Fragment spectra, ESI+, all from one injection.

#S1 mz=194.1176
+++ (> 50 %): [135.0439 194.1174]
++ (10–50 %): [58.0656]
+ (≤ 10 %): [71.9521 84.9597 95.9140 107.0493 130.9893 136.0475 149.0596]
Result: Tentatively (4-carboxyphenyl)methyl-trimethylazanium, C[N+](C)(C)Cc1ccc(C(=O)O)cc1 (C11H16NO2, [M]+). Confidence 0.57. tR 3.3 min.
Ranked candidates for C11H16NO2 [M]+: 57% (4-carboxyphenyl)methyl-trimethylazanium, C[N+](C)(C)Cc1ccc(C(=O)O)cc1; 6% (3-carboxyphenyl)methyl-trimethylazanium, C[N+](C)(C)Cc1cccc(C(=O)O)c1; 37% other
Peak assignments: 58.0656 = C3H8N+; 135.0439 = C8H7O2+ loss of C3H9N; 194.1174 = C11H16NO2+ precursor

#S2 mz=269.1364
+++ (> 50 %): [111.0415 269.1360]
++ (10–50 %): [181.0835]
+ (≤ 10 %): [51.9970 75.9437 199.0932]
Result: Ion formula probably C12H22NaO5+. Confidence 0.69. tR 2.9 min.
Peak assignments: 111.0415 = C4H8NaO2+; 181.0835 = C8H14NaO3+ loss of C4H8O2; 199.0932 = C8H16NaO4+ loss of C4H6O; 269.1360 = C12H22NaO5+ precursor

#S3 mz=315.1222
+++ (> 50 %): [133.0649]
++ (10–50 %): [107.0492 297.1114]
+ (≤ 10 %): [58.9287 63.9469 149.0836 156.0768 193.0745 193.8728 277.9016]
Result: Tentatively 4'-Hydroxyenterolactone, O=C1OCC(Cc2ccc(O)c(O)c2)C1Cc1cccc(O)c1 or a related isomer (C18H18O5, [M+H]+). Confidence 0.51. tR 3.6 min.
Ranked candidates for C18H18O5 [M+H]+: 30% 5-Hydroxyenterolactone, O=C1OCC(Cc2cccc(O)c2)C1Cc1cc(O)cc(O)c1; 12% 6-Hydroxyenterolactone, O=C1OCC(Cc2cccc(O)c2)C1Cc1cc(O)ccc1O; 7% 4'-Hydroxyenterolactone, O=C1OCC(Cc2ccc(O)c(O)c2)C1Cc1cccc(O)c1; 6% 4-Hydroxyenterolactone, O=C1OCC(Cc2cccc(O)c2)C1Cc1ccc(O)c(O)c1; 5% 2-Hydroxyenterolactone, O=C1OCC(Cc2cccc(O)c2)C1Cc1cccc(O)c1O; 40% other
Peak assignments: 107.0492 = C7H7O+; 133.0649 = C9H9O+; 297.1114 = C18H17O4+ loss of H2O

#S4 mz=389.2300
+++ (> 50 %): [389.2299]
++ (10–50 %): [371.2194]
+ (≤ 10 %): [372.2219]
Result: Tentatively Arbaprostil, CCCCCC(C)(O)C=CC1C(O)CC(=O)C1CC=CCCCC(=O)O (C21H34O5, [M+Na]+). Confidence 0.65. tR 3.4 min.
Ranked candidates for C21H34O5 [M+Na]+: 65% Arbaprostil, CCCCCC(C)(O)C=CC1C(O)CC(=O)C1CC=CCCCC(=O)O; 4% Prostaglandin E2 methyl ester, CCCCCC(O)C=CC1C(O)CC(=O)C1CC=CCCCC(=O)OC; 3% CCCCCC(O)C=CC1C(CCCCCCC(=O)O)=C(C=O)CC1O; 28% other
Peak assignments: 371.2194 = C21H32NaO4+ loss of H2O; 389.2299 = C21H34NaO5+ precursor

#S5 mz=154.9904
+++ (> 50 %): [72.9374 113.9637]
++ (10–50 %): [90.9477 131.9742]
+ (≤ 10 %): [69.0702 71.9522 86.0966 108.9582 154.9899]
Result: Reads as inorganic or metal-containing ion. Confidence 0.80. tR 3.6 min.

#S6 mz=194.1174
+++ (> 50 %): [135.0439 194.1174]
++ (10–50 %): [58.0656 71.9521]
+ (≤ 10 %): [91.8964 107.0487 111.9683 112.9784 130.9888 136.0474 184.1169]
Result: Ion C11H16NO2+, likely [M]+ of C11H16NO2; structure open. Confidence 0.81. tR 3.7 min.
Ranked candidates for C11H16NO2 [M]+: 48% (4-carboxyphenyl)methyl-trimethylazanium, C[N+](C)(C)Cc1ccc(C(=O)O)cc1; 3% (3-carboxyphenyl)methyl-trimethylazanium, C[N+](C)(C)Cc1cccc(C(=O)O)c1; 49% other
Peak assignments: 58.0656 = C3H8N+; 135.0439 = C8H7O2+ loss of C3H9N; 194.1174 = C11H16NO2+ precursor

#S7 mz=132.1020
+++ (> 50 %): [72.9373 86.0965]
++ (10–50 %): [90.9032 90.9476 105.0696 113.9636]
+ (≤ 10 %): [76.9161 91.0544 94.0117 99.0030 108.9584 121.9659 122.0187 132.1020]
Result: Ion C6H14NO2+, likely [M+H]+ of C6H13NO2; structure open. Much of the strong signal is not assigned to this ion. tR 3.3 min.

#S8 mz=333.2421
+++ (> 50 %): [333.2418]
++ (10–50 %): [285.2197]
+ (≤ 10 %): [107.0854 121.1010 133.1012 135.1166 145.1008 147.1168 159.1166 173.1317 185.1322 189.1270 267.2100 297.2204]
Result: Ion formula C21H33O3+; adduct and structure open. Confidence 1.00. tR 3.8 min.
Peak assignments: 107.0854 = C8H11+; 121.1010 = C9H13+; 133.1012 = C10H13+; 135.1166 = C10H15+; 145.1008 = C11H13+; 147.1168 = C11H15+; 159.1166 = C12H15+; 173.1317 = C13H17+; 185.1322 = C14H17+; 189.1270 = C13H17O+; 267.2100 = C20H27+ loss of CH6O3; 297.2204 = C21H29O+ loss of 2 H2O; 333.2418 = C21H33O3+ precursor

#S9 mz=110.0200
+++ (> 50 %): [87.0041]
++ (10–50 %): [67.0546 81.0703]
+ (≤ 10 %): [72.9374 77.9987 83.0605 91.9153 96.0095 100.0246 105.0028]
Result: Likely magnesium adduct ion: MgC2H4N3O+. A better scan would help confirm this. Confidence 0.90. tR 3.3 min.

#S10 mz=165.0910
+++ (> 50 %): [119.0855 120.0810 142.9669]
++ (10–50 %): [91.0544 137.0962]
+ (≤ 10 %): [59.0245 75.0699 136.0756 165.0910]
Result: Neutral losses: CO to 137.0962, CH2O2 to 119.0855. By mass alone: 137.0962 C9H13O+, 136.0756 C8H10NO+, 120.0810 C8H10N+, 119.0855 C9H11+, 91.0544 C7H7+. Possible markers: 120.0810 (phenylalanine immonium), 91.0544 (benzyl or tropylium). Formula: undetermined. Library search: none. tR 2.7 min.

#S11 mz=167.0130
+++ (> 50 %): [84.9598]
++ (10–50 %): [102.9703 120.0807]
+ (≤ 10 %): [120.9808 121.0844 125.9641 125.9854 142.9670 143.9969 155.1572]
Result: Likely calcium adduct ion: CaC5H7N2O2+. Confidence 0.86. tR 2.9 min.

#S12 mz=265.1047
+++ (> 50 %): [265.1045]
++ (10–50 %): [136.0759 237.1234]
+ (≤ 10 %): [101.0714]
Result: Ion formula probably C12H18NaO5+. Another ion of the same compound would help confirm this. tR 2.7 min.

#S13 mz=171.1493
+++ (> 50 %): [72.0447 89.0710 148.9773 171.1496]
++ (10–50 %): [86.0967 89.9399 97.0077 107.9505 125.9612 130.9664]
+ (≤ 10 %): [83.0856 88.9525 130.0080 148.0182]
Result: Ion formula probably C9H19N2O+. Much of the strong signal is not assigned to this ion. tR 3.0 min.

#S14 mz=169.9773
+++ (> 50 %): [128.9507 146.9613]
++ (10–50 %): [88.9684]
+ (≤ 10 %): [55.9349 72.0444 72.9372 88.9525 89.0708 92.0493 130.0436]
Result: Reads as inorganic or metal-containing ion. Confidence 0.80. tR 3.7 min.

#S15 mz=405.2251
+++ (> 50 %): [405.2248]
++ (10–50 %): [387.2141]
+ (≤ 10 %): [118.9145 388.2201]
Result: Ion formula probably C21H34NaO6+. Confidence 0.88. tR 2.9 min.
Ranked candidates for C21H34O6 [M+Na]+: 12% Bicycloalternarene B, CC(=CCCC(C)(O)C1CC2=C(CCC(O)C2=O)O1)CCC(O)C(C)(C)O; 6% Bicycloalternarene A, CC(C)=CCCC(C)(O)C(O)CCC(C)(O)C1CC2=C(CCC(O)C2=O)O1; 5% Stemphyloxin I, CCC(CO)C1C(C)(O)C(=O)C2CC(C)(O)CC(C)C2C1(C)C(=O)C=CO; 77% other
Peak assignments: 387.2141 = C21H32NaO5+ loss of H2O; 405.2248 = C21H34NaO6+ precursor

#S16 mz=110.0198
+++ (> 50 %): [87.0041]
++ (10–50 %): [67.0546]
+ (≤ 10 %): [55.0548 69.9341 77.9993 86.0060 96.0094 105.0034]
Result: Likely magnesium adduct ion: MgC2H4N3O+. A better scan would help confirm this. Confidence 0.90. tR 3.7 min.

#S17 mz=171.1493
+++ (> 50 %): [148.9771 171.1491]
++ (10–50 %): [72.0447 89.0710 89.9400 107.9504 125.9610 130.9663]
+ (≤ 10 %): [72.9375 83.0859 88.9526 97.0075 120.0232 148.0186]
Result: Ion formula probably C9H19N2O+. Much of the strong signal is not assigned to this ion. tR 3.4 min.

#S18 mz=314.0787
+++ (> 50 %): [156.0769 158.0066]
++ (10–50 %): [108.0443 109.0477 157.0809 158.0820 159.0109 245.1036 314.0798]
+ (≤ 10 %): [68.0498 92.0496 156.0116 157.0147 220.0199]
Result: By mass alone: 156.0769 C6H10N3O2+, 108.0443 C6H6NO+, 92.0496 C6H6N+, 68.0498 C4H6N+. Formula: undetermined. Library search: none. tR 3.6 min.

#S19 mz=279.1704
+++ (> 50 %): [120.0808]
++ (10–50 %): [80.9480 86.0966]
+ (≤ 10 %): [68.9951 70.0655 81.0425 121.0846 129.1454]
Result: Tentatively H-Phe-Leu-OH, CC(C)CC(NC(=O)C(N)Cc1ccccc1)C(=O)O or a related isomer (C15H22N2O3, [M+H]+). Class: Carboxylic acids and derivatives. Confidence 0.54. tR 2.7 min.
Peak assignments: 70.0655 = C4H8N+; 86.0966 = C5H12N+; 120.0808 = C8H10N+

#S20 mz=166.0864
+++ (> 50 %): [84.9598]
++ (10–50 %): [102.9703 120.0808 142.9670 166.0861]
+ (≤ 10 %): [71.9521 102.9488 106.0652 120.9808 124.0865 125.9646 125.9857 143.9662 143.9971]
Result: Ion formula C9H12NO2+; adduct and structure open. Much of the strong signal is not assigned to this ion. tR 3.0 min.

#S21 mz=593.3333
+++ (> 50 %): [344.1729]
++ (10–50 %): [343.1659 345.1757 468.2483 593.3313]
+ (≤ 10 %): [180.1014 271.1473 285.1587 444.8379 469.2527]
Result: Ion C33H45N4O6+, likely [M+H]+ of C33H44N4O6; structure open. Confidence 0.74. tR 3.8 min.
Ranked candidates for C33H44N4O6 [M+H]+: 16% CCC1=C(C)C(Cc2[nH]c(C=C3N=C(CC4NC(=O)C(C)C4CC)C(C)=C3CCC(=O)O)c(CCC(=O)O)c2C)NC1=O (in silico); 84% other
Peak assignments: 285.1587 = C17H21N2O2+; 343.1659 = C19H23N2O4+; 344.1729 = C19H24N2O4+•; 468.2483 = C26H34N3O5+; 593.3313 = C33H45N4O6+ precursor

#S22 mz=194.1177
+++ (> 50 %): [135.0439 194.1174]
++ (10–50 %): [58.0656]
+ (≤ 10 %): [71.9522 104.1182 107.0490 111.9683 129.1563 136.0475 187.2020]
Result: Tentatively (4-carboxyphenyl)methyl-trimethylazanium, C[N+](C)(C)Cc1ccc(C(=O)O)cc1 (C11H16NO2, [M]+). Confidence 0.57. tR 3.0 min.
Ranked candidates for C11H16NO2 [M]+: 57% (4-carboxyphenyl)methyl-trimethylazanium, C[N+](C)(C)Cc1ccc(C(=O)O)cc1; 6% (3-carboxyphenyl)methyl-trimethylazanium, C[N+](C)(C)Cc1cccc(C(=O)O)c1; 37% other
Peak assignments: 58.0656 = C3H8N+; 107.0490 = C7H7O+ loss of C4H9NO; 135.0439 = C8H7O2+ loss of C3H9N; 194.1174 = C11H16NO2+ precursor

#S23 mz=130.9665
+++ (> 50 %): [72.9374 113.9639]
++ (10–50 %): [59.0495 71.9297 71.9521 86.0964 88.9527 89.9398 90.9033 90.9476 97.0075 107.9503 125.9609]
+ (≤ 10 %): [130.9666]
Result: Reads as inorganic or metal-containing ion. Confidence 0.80. tR 3.5 min.

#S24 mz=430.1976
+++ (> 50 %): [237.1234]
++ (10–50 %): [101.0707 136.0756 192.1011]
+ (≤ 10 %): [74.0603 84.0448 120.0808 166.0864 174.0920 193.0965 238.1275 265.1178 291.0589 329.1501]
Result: Likely Thr-Tyr-Phe, CC(O)C(N)C(=O)NC(Cc1ccc(O)cc1)C(=O)NC(Cc1ccccc1)C(=O)O or a close isomer (C22H27N3O6, [M+H]+). Confidence 0.74. tR 2.7 min.
Ranked candidates for C22H27N3O6 [M+H]+: 74% Thr-Tyr-Phe, CC(O)C(N)C(=O)NC(Cc1ccc(O)cc1)C(=O)NC(Cc1ccccc1)C(=O)O; 26% other
Peak assignments: 74.0603 = C3H8NO+; 101.0707 = C4H9N2O+; 136.0756 = C8H10NO+; 174.0920 = C11H12NO+; 192.1011 = C11H14NO2+; 193.0965 = C10H13N2O2+; 237.1234 = C12H17N2O3+; 265.1178 = C13H17N2O4+

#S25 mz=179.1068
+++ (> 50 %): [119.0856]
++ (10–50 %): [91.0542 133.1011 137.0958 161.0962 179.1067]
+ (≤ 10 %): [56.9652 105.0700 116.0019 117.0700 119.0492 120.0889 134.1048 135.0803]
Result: Ion C11H15O2+, likely [M+H]+ of C11H14O2; structure open. Confidence 0.78. tR 2.7 min.
Peak assignments: 91.0542 = C7H7+ loss of C4H8O2; 105.0700 = C8H9+ loss of C3H6O2; 117.0700 = C9H9+ loss of C2H6O2; 119.0856 = C9H11+ loss of C2H4O2; 133.1011 = C10H13+ loss of CH2O2; 137.0958 = C9H13O+ loss of C2H2O; 161.0962 = C11H13O+ loss of H2O; 179.1067 = C11H15O2+ precursor

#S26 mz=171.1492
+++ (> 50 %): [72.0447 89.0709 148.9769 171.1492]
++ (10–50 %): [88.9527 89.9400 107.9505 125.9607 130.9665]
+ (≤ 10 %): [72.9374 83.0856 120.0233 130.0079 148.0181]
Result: Ion formula probably C9H19N2O+. tR 3.8 min.

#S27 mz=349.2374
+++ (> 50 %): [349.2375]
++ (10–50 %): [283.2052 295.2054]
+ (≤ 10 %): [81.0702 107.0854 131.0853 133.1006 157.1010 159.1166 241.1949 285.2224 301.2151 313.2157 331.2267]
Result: Tentatively Alfadolone, CC12CC(=O)C3C(CCC4CC(O)CCC43C)C1CCC2C(=O)CO (C21H32O4, [M+H]+). Confidence 0.60. tR 3.3 min.
Ranked candidates for C21H32O4 [M+H]+: 60% Alfadolone, CC12CC(=O)C3C(CCC4CC(O)CCC43C)C1CCC2C(=O)CO; 7% CC(=O)C1(O)CCC2C3CCC4CC(O)CCC4(C)C3C(=O)CC21C; 5% CC12CCCCC1CCC1C2C2CC3(C(O)O2)C(C(=O)CO)CCC13; 4% CC12CCC(O)CC1CCC1C2C(=O)CC2(C)C1CCC(=O)C2(C)O; 24% other
Peak assignments: 81.0702 = C6H9+; 107.0854 = C8H11+; 131.0853 = C10H11+; 133.1006 = C10H13+; 157.1010 = C12H13+; 159.1166 = C12H15+; 241.1949 = C18H25+; 283.2052 = C20H27O+ loss of CH6O3; 295.2054 = C21H27O+ loss of 3 H2O; 301.2151 = C20H29O2+ loss of CH4O2; 313.2157 = C21H29O2+ loss of 2 H2O; 331.2267 = C21H31O3+ loss of H2O; 349.2375 = C21H33O4+ precursor

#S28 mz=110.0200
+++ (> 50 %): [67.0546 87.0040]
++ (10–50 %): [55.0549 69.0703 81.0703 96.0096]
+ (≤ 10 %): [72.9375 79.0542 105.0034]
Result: Likely magnesium adduct ion: MgC2H4N3O+. A better scan would help confirm this. Confidence 0.90. tR 2.8 min.

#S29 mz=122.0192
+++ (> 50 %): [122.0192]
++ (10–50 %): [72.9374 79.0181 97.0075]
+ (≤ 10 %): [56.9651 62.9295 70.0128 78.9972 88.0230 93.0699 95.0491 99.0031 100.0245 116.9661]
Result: Formula: undetermined. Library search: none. tR 3.4 min.

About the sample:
Species: Rattus
Instrument: Q Exactive
Preparation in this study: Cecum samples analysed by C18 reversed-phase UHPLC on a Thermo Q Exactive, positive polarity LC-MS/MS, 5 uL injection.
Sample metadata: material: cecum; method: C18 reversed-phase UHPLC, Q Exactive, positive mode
Project: SEED - Rat Cecum
